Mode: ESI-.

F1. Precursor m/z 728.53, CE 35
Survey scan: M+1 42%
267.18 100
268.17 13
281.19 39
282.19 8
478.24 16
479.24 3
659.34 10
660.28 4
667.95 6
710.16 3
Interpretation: Best ion formula, uncertain: C40H75NO8P-. The call may need more than this one scan. (p = 0.65). RT 65.2 min.

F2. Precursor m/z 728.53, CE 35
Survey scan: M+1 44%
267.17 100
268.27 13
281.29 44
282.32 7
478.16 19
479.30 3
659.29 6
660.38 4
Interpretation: Best ion formula, uncertain: C40H75NO8P-. The call may need more than this one scan. (p = 0.79). RT 65.8 min.

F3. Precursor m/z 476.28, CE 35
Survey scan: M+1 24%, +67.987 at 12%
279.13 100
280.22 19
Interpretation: Best ion formula, uncertain: C23H43NO7P-. The call may need more than this one scan. RT 66.9 min.

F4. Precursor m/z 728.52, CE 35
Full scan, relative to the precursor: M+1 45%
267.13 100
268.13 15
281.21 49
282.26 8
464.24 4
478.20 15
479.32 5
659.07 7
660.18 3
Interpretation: Best ion formula, uncertain: C40H75NO8P-. The call may need more than this one scan. RT 66.9 min.

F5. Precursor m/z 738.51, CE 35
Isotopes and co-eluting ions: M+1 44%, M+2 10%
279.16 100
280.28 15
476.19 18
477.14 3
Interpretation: Best ion formula, uncertain: C41H73NO8P-. The call may need more than this one scan. (p = 0.80). RT 66.9 min.

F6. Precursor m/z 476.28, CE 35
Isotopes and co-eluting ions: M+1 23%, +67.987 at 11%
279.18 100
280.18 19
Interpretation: Best ion formula, uncertain: C23H43NO7P-. The call may need more than this one scan. (p = 0.76). RT 67.0 min.

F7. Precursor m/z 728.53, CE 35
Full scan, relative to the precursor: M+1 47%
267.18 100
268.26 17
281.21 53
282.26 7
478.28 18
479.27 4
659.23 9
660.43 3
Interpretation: Best ion formula, uncertain: C40H75NO8P-. The call may need more than this one scan. RT 67.0 min.

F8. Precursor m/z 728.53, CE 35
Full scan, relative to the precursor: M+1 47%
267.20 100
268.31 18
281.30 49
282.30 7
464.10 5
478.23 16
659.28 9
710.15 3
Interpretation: Best ion formula, uncertain: C40H75NO8P-. The call may need more than this one scan. (p = 0.71). RT 67.4 min.

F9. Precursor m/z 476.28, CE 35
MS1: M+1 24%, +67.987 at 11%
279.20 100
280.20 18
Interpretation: Best ion formula, uncertain: C23H43NO7P-. The call may need more than this one scan. (p = 0.76). RT 67.9 min.

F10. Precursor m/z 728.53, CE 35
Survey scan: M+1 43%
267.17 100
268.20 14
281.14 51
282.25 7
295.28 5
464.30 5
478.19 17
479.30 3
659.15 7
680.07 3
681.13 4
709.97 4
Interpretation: Best ion formula, uncertain: C40H75NO8P-. The call may need more than this one scan. (p = 0.62). RT 67.9 min.

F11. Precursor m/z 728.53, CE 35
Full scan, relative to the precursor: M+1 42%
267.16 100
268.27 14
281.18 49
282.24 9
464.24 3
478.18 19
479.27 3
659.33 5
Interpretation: Best ion formula, uncertain: C40H75NO8P-. The call may need more than this one scan. RT 68.2 min.

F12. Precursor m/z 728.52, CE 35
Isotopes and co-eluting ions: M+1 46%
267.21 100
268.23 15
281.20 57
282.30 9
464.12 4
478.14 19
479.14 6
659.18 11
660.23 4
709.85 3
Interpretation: Best ion formula, uncertain: C40H75NO8P-. The call may need more than this one scan. (p = 0.72). RT 68.6 min.

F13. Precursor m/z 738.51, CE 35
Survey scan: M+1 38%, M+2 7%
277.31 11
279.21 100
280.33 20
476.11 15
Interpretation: Best ion formula, uncertain: C41H73NO8P-. The call may need more than this one scan. (p = 0.70). RT 68.6 min.

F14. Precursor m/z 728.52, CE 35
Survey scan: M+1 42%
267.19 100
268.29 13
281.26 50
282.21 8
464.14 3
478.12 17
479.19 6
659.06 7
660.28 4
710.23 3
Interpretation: Best ion formula, uncertain: C40H75NO8P-. The call may need more than this one scan. (p = 0.74). RT 69.1 min.

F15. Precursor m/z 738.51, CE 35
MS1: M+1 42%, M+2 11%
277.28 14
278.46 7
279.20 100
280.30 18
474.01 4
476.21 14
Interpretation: Best ion formula, uncertain: C41H73NO8P-. The call may need more than this one scan. (p = 0.80). RT 69.1 min.

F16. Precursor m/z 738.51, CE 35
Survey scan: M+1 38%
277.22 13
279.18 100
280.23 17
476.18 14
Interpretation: Best ion formula, uncertain: C41H73NO8P-. The call may need more than this one scan. RT 69.2 min.

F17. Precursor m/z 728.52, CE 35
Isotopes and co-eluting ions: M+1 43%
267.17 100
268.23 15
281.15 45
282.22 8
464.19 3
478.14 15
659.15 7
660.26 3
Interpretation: Best ion formula, uncertain: C40H75NO8P-. The call may need more than this one scan. (p = 0.81). RT 69.3 min.

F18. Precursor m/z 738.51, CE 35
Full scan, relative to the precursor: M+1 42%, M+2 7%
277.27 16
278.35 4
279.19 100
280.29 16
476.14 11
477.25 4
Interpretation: Best ion formula, uncertain: C41H73NO8P-. The call may need more than this one scan. RT 69.3 min.

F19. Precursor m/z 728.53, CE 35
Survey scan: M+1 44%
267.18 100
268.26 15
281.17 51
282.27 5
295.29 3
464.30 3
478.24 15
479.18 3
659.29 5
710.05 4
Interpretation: Best ion formula, uncertain: C40H75NO8P-. The call may need more than this one scan. (p = 0.64). RT 69.5 min.

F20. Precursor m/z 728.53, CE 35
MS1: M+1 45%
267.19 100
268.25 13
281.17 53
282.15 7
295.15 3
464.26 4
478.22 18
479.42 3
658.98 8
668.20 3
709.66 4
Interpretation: Best ion formula, uncertain: C40H75NO8P-. The call may need more than this one scan. (p = 0.75). RT 69.6 min.

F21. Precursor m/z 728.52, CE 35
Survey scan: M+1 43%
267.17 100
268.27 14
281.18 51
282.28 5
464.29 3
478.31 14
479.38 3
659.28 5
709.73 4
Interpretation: Best ion formula, uncertain: C40H75NO8P-. The call may need more than this one scan. RT 70.1 min.

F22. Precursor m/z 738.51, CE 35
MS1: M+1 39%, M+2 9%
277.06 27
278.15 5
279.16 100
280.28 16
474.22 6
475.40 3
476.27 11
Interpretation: Best ion formula, uncertain: C41H73NO8P-. The call may need more than this one scan. (p = 0.68). RT 70.1 min.

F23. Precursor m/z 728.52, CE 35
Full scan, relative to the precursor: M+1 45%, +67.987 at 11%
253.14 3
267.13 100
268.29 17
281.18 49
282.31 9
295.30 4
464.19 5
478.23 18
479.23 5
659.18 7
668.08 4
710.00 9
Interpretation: Best ion formula, uncertain: C40H75NO8P-. The call may need more than this one scan. RT 71.5 min.

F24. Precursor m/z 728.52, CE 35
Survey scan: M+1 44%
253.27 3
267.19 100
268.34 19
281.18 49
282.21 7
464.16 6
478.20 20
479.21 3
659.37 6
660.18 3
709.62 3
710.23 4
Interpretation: Best ion formula, uncertain: C40H75NO8P-. The call may need more than this one scan. RT 71.6 min.

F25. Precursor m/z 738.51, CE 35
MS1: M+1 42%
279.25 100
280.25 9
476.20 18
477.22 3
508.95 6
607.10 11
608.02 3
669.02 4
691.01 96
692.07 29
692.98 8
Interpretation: Best ion formula, uncertain: C41H73NO8P-. The call may need more than this one scan. RT 77.3 min.

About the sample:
Mass spectrometer: Thermo Scientific LTQ FT
